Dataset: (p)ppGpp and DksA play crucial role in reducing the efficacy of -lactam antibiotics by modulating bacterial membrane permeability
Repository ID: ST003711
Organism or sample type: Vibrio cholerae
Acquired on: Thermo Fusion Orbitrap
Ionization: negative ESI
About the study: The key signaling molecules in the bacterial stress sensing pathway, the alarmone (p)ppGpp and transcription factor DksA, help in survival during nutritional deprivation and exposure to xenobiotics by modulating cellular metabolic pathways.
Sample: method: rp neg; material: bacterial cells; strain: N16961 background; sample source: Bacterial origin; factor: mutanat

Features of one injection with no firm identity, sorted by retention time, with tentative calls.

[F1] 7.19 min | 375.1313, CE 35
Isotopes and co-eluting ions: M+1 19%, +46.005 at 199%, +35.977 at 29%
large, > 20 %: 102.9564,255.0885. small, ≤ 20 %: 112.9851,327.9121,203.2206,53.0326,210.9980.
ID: Composition C17H19N4O6-; not identified further. Another ion of the same compound would help confirm this. Much of the strong signal is not assigned to this ion.

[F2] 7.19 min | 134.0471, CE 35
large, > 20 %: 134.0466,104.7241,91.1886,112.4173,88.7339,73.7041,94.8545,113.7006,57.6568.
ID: Tentative composition C5H4N5-. This scan alone may not settle the call. Much of the strong signal is not assigned to this ion.

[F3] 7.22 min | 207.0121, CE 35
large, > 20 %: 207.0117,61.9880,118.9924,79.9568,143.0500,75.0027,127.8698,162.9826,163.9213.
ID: Composition C10H7O3S-; not identified further. Much of the strong signal is not assigned to this ion. The spectrum may be mixed.

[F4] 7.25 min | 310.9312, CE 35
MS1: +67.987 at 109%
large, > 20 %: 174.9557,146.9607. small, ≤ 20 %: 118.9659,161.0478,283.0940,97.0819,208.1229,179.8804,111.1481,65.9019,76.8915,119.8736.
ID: Likely inorganic or metal-containing ion. Estimated probability 0.80.

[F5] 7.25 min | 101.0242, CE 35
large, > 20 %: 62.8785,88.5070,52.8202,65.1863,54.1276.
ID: Composition C4H5O3-; not identified further. This scan alone may not settle the call. Much of the strong signal is not assigned to this ion. The spectrum may be mixed.

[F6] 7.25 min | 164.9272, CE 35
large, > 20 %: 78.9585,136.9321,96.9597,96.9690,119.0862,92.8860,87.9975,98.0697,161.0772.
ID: Likely inorganic or metal-containing ion. Estimated probability 0.65. The spectrum may be mixed.

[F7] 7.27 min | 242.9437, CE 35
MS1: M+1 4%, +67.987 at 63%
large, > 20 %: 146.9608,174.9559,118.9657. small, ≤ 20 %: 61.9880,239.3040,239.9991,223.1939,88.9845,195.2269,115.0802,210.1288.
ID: Likely inorganic or metal-containing ion. This scan alone may not settle the call. Estimated probability 0.78.

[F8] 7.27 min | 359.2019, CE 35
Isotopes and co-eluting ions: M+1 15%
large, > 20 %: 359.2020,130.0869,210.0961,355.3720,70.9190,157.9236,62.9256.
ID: Composition C16H28N3O6-; not identified further. The selected precursor is its M+1 isotope peak.

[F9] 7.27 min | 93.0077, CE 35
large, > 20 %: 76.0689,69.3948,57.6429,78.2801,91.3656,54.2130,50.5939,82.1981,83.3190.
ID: Likely inorganic or metal-containing ion. This scan alone may not settle the call. Estimated probability 0.78.

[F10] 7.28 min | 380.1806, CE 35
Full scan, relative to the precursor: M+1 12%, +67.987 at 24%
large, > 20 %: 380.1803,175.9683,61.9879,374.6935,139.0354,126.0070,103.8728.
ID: Composition C16H27N3NaO6-; not identified further. Another ion of the same compound would help confirm this.

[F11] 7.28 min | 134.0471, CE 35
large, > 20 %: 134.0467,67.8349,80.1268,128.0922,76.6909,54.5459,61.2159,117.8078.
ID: Tentative composition C5H4N5-. This scan alone may not settle the call. Much of the strong signal is not assigned to this ion.

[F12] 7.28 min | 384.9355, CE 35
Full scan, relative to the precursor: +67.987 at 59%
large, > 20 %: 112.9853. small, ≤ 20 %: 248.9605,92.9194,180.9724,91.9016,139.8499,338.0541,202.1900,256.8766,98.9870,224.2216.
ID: Probably not a sample metabolite as such: salt cluster ion, C6O6F9Na2-. Estimated probability 0.96.

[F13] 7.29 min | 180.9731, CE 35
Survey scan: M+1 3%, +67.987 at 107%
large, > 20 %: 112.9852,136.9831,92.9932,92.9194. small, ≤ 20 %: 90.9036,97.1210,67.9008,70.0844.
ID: Likely inorganic or metal-containing ion. Estimated probability 0.80.

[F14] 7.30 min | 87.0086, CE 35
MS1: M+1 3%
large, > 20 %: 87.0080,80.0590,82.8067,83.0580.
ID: Tentative composition C3H3O3-. Possibly formed in the source. Much of the strong signal is not assigned to this ion.

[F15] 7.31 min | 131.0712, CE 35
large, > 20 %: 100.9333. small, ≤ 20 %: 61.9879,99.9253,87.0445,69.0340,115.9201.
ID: Likely inorganic or metal-containing ion. Estimated probability 0.80. The spectrum may be mixed.

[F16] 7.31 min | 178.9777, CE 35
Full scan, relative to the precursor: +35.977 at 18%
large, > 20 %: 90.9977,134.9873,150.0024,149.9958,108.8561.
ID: Likely inorganic or metal-containing ion. This scan alone may not settle the call. Estimated probability 0.78.

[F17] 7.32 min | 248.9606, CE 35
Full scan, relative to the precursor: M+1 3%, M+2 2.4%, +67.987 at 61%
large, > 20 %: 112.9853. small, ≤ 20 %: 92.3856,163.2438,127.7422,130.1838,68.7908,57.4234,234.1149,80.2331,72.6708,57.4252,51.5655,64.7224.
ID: Likely inorganic or metal-containing ion. This scan alone may not settle the call. Estimated probability 0.78.

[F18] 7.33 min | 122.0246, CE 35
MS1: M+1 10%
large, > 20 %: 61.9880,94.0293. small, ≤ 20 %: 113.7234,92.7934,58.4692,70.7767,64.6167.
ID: Tentative composition C6H4NO2-. Much of the strong signal is not assigned to this ion.

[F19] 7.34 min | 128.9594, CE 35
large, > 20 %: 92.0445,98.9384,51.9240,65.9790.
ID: Likely inorganic or metal-containing ion. Estimated probability 0.65. The spectrum may be mixed.

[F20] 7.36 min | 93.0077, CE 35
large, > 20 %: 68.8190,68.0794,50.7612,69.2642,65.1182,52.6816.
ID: Likely inorganic or metal-containing ion. This scan alone may not settle the call. Estimated probability 0.78.

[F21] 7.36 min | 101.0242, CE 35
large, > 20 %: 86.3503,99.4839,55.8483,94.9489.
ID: Composition C4H5O3-; not identified further. This scan alone may not settle the call. Much of the strong signal is not assigned to this ion. The spectrum may be mixed.

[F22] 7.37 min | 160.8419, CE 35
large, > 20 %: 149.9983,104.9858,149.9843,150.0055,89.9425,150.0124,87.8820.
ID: Likely inorganic or metal-containing ion. This scan alone may not settle the call. Estimated probability 0.78.
